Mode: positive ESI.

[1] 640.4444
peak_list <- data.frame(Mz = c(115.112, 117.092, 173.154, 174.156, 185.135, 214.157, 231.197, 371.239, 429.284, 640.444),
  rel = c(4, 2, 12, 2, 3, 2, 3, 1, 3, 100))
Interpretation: Fragments with one fitting formula: 173.154 C10H21O2+, 117.092 C6H13O2+. It comes off at 8.9 min.

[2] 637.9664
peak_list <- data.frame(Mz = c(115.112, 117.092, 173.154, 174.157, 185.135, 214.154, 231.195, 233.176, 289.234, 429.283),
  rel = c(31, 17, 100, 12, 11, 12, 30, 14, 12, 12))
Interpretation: Fragments with one fitting formula: 173.154 C10H21O2+, 115.112 C7H15O+. It comes off at 9.0 min.

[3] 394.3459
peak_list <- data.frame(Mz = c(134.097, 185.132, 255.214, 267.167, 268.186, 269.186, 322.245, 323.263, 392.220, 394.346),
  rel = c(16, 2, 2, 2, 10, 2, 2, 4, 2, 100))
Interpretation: Likely DODPA, CC(C)(C)CC(C)(C)c1ccc(Nc2ccc(C(C)(C)CC(C)(C)C)cc2)cc1 (C28H43N, [M+H]+). It comes off at 9.0 min.

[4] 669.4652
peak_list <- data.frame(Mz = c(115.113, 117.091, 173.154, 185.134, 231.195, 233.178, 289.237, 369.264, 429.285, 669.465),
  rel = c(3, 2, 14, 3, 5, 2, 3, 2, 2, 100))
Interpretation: Fragments with one fitting formula: 173.154 C10H21O2+, 117.091 C6H13O2+. It comes off at 9.1 min.

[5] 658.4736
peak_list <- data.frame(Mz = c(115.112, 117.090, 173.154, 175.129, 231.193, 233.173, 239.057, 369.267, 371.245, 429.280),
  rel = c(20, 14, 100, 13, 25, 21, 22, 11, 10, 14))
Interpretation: Fragments with one fitting formula: 173.154 C10H21O2+, 115.112 C7H15O+. It comes off at 9.1 min.

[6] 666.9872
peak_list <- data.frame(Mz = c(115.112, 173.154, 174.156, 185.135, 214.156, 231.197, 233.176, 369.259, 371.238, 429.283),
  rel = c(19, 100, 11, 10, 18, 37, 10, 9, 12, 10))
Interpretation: Fragments with one fitting formula: 173.154 C10H21O2+, 115.112 C7H15O+. It comes off at 9.1 min.

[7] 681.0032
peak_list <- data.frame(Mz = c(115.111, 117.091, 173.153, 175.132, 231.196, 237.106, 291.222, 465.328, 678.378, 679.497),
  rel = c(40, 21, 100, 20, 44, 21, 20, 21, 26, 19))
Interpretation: Fragments with one fitting formula: 117.091 C6H13O2+. It comes off at 9.1 min.

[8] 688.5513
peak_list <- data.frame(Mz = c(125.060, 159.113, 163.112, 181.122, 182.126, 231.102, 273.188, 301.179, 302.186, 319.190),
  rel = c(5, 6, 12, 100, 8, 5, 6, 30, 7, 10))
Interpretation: Fragments with one fitting formula: 163.112 C11H15O+, 125.060 C7H9O2+. It comes off at 9.2 min.

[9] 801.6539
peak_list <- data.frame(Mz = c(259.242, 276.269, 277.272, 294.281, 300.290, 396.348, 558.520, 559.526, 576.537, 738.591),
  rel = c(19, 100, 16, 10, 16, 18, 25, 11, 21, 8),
  assignment = c("C19H31+", "C19H34N+", NA, NA, "C18H38NO2+", "C24H46NO3+", NA, NA, "C37H70NO3+", NA))
Interpretation: Ion C45H89N2O9+, likely [M+NH4]+ of C45H85NO9; structure open. Likely class: Sphingolipids. Confidence 0.84. It comes off at 9.3 min.

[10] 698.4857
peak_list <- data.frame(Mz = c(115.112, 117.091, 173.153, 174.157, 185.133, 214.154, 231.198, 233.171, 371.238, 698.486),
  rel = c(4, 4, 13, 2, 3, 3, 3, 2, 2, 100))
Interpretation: Fragments with one fitting formula: 117.091 C6H13O2+, 115.112 C7H15O+. It comes off at 9.3 min.

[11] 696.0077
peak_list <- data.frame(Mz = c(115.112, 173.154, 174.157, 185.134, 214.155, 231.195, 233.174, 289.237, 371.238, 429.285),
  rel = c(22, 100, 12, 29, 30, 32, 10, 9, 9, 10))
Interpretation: Fragments with one fitting formula: 173.154 C10H21O2+, 115.112 C7H15O+. It comes off at 9.3 min.

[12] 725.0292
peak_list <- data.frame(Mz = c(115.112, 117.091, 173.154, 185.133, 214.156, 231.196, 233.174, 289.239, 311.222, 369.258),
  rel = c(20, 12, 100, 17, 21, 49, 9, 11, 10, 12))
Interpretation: Fragments with one fitting formula: 173.154 C10H21O2+, 117.091 C6H13O2+, 115.112 C7H15O+. It comes off at 9.5 min.

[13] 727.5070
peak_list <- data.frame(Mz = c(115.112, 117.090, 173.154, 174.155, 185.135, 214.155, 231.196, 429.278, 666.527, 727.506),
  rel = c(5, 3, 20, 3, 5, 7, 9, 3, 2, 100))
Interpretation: Fragments with one fitting formula: 173.154 C10H21O2+, 115.112 C7H15O+. It comes off at 9.5 min.

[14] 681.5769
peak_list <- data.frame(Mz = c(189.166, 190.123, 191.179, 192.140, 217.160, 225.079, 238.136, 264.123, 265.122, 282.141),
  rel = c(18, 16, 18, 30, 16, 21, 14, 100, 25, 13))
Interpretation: Not annotated. It comes off at 9.5 min.

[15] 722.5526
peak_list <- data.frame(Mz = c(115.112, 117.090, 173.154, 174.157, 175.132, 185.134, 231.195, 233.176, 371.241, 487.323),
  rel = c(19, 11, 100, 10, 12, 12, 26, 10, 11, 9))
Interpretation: Fragments with one fitting formula: 173.154 C10H21O2+, 115.112 C7H15O+. It comes off at 9.5 min.

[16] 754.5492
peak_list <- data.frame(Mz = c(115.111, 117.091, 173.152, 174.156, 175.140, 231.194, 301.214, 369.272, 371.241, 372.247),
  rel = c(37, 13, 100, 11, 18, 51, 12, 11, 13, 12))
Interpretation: Not annotated. It comes off at 9.7 min.

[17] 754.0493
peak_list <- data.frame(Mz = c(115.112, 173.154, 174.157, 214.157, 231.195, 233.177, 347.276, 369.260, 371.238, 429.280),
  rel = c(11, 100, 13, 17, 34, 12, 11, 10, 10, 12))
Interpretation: Fragments with one fitting formula: 173.154 C10H21O2+, 115.112 C7H15O+. It comes off at 9.7 min.

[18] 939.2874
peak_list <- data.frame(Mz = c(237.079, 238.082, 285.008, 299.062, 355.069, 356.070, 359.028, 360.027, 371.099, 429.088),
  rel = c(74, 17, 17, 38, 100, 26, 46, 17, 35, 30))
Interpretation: Likely siloxane background ion. Confidence 0.95. It comes off at 9.7 min.

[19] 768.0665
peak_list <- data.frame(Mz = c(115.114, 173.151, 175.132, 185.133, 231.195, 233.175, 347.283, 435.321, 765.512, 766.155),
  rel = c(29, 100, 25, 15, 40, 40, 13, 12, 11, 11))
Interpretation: Not annotated. It comes off at 9.7 min.

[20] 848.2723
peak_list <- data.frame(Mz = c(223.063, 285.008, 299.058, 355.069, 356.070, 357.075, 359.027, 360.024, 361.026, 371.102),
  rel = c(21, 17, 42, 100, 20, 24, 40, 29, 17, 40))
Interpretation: Likely siloxane background ion. Confidence 0.95. It comes off at 9.8 min.

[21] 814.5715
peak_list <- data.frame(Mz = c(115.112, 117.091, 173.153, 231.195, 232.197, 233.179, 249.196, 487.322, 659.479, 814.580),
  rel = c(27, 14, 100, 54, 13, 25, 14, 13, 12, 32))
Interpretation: Fragments with one fitting formula: 117.091 C6H13O2+, 115.112 C7H15O+. It comes off at 10.2 min.

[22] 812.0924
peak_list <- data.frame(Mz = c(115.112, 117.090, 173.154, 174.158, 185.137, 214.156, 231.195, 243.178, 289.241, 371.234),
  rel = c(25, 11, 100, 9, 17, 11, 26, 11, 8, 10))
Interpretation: Fragments with one fitting formula: 173.154 C10H21O2+, 115.112 C7H15O+. It comes off at 10.2 min.

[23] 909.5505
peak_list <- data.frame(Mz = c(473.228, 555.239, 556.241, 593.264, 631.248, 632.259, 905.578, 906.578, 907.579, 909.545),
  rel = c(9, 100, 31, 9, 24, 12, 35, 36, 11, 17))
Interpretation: Best ion formula, uncertain: C55H74N4NaO6+. It comes off at 10.4 min.

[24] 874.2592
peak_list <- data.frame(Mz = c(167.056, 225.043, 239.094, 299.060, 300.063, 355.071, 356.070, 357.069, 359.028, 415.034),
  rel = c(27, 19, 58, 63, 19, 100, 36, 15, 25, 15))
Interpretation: Likely siloxane background ion. Confidence 0.95. It comes off at 10.5 min.

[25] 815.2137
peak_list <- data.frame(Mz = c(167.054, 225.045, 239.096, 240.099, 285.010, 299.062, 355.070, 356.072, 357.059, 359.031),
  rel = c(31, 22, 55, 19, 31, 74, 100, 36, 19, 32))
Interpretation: Likely siloxane background ion. Confidence 0.95. It comes off at 10.6 min.

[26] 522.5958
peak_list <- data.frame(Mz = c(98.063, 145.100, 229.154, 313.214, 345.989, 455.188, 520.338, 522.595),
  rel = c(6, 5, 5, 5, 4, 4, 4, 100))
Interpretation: Best ion formula, uncertain: C36H76N+. It comes off at 10.6 min.

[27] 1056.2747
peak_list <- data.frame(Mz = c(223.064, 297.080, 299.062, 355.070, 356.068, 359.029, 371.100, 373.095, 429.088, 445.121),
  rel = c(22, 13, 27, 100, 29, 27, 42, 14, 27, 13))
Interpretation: Likely siloxane background ion. Confidence 0.95. It comes off at 11.1 min.

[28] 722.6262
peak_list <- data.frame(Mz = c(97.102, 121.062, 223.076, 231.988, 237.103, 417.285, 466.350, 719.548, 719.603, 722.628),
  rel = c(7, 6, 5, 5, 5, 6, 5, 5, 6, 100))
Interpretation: Ion formula C42H85NNaO6+; adduct and structure open. This ion alone may not settle the call. It comes off at 11.5 min.

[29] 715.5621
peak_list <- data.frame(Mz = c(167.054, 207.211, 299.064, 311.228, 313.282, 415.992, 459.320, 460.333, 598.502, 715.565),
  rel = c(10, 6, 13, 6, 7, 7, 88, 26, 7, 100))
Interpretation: Best ion formula, uncertain: C46H76NaO4+. This ion alone may not settle the call. It comes off at 12.0 min.

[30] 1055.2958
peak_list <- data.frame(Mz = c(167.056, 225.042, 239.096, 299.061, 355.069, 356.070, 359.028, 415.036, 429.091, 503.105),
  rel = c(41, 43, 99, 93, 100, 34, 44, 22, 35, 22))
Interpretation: Likely siloxane background ion. Confidence 0.95. It comes off at 12.1 min.

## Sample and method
Species: Atta texana
MS platform: maXis
Method: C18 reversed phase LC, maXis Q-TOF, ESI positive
Extract: dichloromethane-methanol (2:1)
Setting: fungus garden layer B
Material: fungus garden
Dataset: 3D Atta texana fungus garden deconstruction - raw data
Tags: Atta texana, Fungus-growing Atta texana
Repository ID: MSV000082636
